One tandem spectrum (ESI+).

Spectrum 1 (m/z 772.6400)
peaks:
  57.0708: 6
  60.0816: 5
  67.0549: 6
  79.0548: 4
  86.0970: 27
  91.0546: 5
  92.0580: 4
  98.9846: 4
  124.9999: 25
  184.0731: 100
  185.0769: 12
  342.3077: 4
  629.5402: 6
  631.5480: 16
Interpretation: [M+H]+ of SM 39:2;O2, C44H87N2O6P. What was isolated is the M+1 isotope of that ion. Estimated probability 0.90. The spectrum may be mixed. Retention 9.8 min. CE 40.

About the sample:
Organism: Mus musculus
Mass spectrometer: Thermo Q Exactive Plus Orbitrap
Time: 3 days post-surgery
Genotype: Fgf21 floxed control (wild type)
Material: heart
Method: positive ion mode, reversed phase C18
Treatment: transverse aortic constriction
This injection: surgery: TAC
Study: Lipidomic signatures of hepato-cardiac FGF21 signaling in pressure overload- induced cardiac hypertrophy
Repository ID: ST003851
